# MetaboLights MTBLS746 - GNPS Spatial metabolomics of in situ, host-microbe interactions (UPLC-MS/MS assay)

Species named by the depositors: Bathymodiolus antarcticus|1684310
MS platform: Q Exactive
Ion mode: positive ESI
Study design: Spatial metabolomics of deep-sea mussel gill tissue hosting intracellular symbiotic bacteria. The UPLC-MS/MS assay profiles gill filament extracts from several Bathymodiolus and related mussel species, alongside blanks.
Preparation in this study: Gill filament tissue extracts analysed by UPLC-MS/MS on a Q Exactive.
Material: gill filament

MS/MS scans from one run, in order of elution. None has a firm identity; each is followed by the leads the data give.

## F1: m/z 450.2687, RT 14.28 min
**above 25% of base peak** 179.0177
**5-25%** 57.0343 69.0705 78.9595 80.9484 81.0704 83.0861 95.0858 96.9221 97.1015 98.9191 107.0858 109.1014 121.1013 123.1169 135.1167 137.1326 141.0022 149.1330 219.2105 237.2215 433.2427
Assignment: Neutral losses: NH3 to 433.2427. Low-mass fragments fit 149.1330 C11H17+, 137.1326 C10H17+, 135.1167 C10H15+, 123.1169 C9H15+, 121.1013 C9H13+, 109.1014 C8H13+, 107.0858 C8H11+, 97.1015 C7H13+, 95.0858 C7H11+, 83.0861 C6H11+, 81.0704 C6H9+, 69.0705 C5H9+.

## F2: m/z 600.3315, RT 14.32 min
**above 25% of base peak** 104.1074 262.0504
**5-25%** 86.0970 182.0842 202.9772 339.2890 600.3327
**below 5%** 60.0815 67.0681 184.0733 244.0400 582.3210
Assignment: Best ion formula, uncertain: C30H51NO9P+. This spectrum alone may not be enough to confirm it.
Peaks:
  600.3327: C30H51NO9P+ (precursor)
  104.1074: C5H14NO+
  86.0970: C5H12N+

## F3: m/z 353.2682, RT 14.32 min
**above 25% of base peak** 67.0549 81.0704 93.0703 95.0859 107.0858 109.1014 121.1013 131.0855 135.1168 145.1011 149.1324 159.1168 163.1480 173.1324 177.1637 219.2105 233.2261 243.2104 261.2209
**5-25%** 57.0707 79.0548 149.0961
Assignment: The ion is C21H37O4+.
Peaks:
  219.2105: C16H27+
  177.1637: C13H21+
  173.1324: C13H17+
  163.1480: C12H19+
  159.1168: C12H15+
  149.1324: C11H17+
  149.0961: C10H13O+
  145.1011: C11H13+
  135.1168: C10H15+
  131.0855: C10H11+
  121.1013: C9H13+
  109.1014: C8H13+
  107.0858: C8H11+
  95.0859: C7H11+
  93.0703: C7H9+
  81.0704: C6H9+
  79.0548: C6H7+
  67.0549: C5H7+
  57.0707: C4H9+

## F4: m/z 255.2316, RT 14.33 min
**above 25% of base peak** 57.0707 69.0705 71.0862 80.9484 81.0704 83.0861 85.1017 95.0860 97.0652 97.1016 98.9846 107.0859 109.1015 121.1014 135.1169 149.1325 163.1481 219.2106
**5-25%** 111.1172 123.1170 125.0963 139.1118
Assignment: The ion is C16H31O2+.
Peaks:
  219.2106: C16H27+ (2 H2O lost)
  139.1118: C9H15O+
  135.1169: C10H15+
  125.0963: C8H13O+
  123.1170: C9H15+
  121.1014: C9H13+
  111.1172: C8H15+
  109.1015: C8H13+
  107.0859: C8H11+
  97.1016: C7H13+
  97.0652: C6H9O+
  95.0860: C7H11+
  85.1017: C6H13+
  83.0861: C6H11+
  81.0704: C6H9+
  71.0862: C5H11+
  69.0705: C5H9+
  57.0707: C4H9+

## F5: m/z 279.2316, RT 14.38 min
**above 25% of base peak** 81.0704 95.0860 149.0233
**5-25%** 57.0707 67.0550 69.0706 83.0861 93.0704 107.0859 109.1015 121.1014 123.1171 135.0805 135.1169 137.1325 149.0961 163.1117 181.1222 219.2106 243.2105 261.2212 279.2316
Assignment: The ion is C18H31O2+. This scan alone may not settle the call.
Peaks:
  279.2316: C18H31O2+ (precursor)
  261.2212: C18H29O+ (H2O lost)
  243.2105: C18H27+ (2 H2O lost)
  219.2106: C16H27+ (C2H4O2 lost)
  181.1222: C11H17O2+ (C7H14 lost)
  163.1117: C11H15O+
  149.0961: C10H13O+
  137.1325: C10H17+
  135.1169: C10H15+
  135.0805: C9H11O+
  123.1171: C9H15+
  121.1014: C9H13+
  109.1015: C8H13+
  107.0859: C8H11+
  95.0860: C7H11+
  93.0704: C7H9+
  83.0861: C6H11+
  81.0704: C6H9+
  69.0706: C5H9+
  67.0550: C5H7+
  57.0707: C4H9+

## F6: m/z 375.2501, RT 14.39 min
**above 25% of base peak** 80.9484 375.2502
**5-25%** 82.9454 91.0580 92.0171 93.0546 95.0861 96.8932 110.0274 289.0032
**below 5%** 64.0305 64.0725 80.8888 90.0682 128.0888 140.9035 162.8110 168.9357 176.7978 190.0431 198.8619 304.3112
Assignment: The ion is C21H36NaO4+. Another ion of the same compound would help confirm this.

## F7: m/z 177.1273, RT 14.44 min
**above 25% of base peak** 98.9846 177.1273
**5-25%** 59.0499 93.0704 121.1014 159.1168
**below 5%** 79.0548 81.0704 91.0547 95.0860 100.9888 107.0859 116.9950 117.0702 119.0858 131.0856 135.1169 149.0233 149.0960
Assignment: The ion is C12H17O+.

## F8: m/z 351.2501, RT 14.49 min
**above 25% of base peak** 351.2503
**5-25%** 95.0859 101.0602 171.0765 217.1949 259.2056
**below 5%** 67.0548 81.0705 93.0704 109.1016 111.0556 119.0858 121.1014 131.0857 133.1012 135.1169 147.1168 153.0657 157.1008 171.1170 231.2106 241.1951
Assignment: A weak lead: MG 16:1, C19H36O4, [M+Na]+. Another ion of the same compound would help confirm this.
Peaks:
  351.2503: C19H36NaO4+ (precursor)
  259.2056: C18H27O+ (CH9NaO3 lost)
  241.1951: C18H25+
  231.2106: C17H27+
  217.1949: C16H25+
  171.1170: C13H15+
  157.1008: C12H13+
  147.1168: C11H15+
  135.1169: C10H15+
  133.1012: C10H13+
  131.0857: C10H11+
  121.1014: C9H13+
  119.0858: C9H11+
  109.1016: C8H13+
  101.0602: C5H9O2+
  95.0859: C7H11+
  93.0704: C7H9+
  81.0705: C6H9+
  67.0548: C5H7+
